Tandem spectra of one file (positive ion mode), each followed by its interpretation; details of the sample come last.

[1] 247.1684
# TOP (above 50% of base peak)
124.086 [C6H10N3+ loss of C6H9N3]; 247.167 [C12H19N6+ (precursor)]
# MID (5-20%)
107.060 [C6H7N2+ loss of C6H12N4]; 124.041; 136.086 [C7H10N3+ loss of C5H9N3]; 145.966; 148.085; 165.121; 176.145; 178.996; 182.964; 186.049; 187.049; 188.995; 204.120; 204.973; 222.868; 229.039; 240.879
Interpretation: Ion formula probably C12H19N6+. Confidence 0.59. Retention time: 879 s.

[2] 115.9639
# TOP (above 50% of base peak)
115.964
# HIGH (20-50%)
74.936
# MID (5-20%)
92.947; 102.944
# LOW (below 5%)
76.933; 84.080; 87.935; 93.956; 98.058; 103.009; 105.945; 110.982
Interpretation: Likely inorganic or metal-containing ion. A better scan would help confirm this. Confidence 0.78. Retention time: 881 s.

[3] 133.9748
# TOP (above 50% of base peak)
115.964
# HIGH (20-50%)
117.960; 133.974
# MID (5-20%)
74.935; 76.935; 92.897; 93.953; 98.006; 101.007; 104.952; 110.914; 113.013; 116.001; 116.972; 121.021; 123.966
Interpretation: Likely inorganic or metal-containing ion. Confidence 0.80. Retention time: 881 s.

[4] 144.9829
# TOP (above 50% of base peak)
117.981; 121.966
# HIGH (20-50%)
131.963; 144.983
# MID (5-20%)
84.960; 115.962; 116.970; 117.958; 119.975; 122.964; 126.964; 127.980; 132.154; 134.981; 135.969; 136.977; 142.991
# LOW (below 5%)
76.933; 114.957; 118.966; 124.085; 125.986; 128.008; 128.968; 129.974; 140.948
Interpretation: Likely inorganic or metal-containing ion. Confidence 0.80. Retention time: 882 s.

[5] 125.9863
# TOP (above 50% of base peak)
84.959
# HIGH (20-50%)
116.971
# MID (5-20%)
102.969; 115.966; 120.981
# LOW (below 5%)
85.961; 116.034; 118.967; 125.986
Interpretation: Likely inorganic or metal-containing ion. Confidence 0.80. Retention time: 883 s.

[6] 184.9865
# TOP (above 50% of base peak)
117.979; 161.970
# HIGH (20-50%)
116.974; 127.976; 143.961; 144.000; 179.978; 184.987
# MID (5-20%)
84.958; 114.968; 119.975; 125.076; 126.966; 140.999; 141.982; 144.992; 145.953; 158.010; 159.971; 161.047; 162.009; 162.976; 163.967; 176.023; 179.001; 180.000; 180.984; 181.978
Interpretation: Likely inorganic or metal-containing ion. Confidence 0.80. Retention time: 884 s.

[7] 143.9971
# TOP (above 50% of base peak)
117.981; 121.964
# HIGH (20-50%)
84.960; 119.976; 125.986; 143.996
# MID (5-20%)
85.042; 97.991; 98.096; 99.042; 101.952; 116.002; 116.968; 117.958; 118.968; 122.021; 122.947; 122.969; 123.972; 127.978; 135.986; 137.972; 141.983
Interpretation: Likely inorganic or metal-containing ion. Confidence 0.80. Retention time: 884 s.

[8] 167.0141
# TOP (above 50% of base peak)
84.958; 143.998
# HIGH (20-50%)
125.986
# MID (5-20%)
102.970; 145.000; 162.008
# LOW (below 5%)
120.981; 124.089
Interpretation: Reads as manganese adduct ion (MnC6H10NO+). Confidence 0.63. Retention time: 885 s.

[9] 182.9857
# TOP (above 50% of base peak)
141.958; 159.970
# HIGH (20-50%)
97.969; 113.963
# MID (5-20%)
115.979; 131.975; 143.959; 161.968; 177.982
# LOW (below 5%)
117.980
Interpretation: Likely inorganic or metal-containing ion. Confidence 0.80. Retention time: 887 s.

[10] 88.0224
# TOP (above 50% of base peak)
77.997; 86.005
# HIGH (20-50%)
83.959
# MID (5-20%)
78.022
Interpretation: Composition C3H6NS+; not identified further. A better scan would help confirm this. Retention time: 888 s.

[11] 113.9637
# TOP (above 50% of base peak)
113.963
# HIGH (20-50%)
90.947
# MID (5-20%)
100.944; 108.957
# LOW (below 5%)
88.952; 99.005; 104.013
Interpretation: Likely inorganic or metal-containing ion. Confidence 0.80. Retention time: 890 s.

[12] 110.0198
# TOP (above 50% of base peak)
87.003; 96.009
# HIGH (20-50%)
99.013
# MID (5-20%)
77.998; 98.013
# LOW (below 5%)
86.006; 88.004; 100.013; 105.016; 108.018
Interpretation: Reads as magnesium adduct ion (MgC2H7O2Na+). Confidence 0.81. Retention time: 892 s.

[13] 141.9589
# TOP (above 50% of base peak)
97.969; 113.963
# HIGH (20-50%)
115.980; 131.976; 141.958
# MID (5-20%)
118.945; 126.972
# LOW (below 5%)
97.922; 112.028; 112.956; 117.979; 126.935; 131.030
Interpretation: Likely inorganic or metal-containing ion. Confidence 0.80. Retention time: 893 s.

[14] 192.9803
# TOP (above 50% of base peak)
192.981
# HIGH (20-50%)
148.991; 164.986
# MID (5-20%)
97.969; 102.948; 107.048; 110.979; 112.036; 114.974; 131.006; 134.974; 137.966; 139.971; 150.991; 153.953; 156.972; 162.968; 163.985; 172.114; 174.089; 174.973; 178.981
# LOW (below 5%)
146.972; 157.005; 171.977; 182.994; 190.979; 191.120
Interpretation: Ion formula probably C5H5O6S+. Retention time: 894 s.

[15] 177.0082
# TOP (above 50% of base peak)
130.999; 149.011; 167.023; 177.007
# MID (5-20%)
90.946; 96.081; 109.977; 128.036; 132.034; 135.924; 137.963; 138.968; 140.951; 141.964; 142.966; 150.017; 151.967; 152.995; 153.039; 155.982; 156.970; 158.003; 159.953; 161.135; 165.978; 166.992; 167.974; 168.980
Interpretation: Likely metal adduct ion. A better scan would help confirm this. Confidence 0.94. Retention time: 896 s.

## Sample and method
Species: Mus musculus
Acquired on: maXis
Sample: method: reverse phase C18, ESI positive, maXis Impact HD; antibiotics: none; treatment: high-fat diet; health: NASH, obesity, CD8KO; material: feces; extract: ethanol-water (9:1); strain: C57Bl/6; genotype: Cd8a knockout; time: 6 months
Study: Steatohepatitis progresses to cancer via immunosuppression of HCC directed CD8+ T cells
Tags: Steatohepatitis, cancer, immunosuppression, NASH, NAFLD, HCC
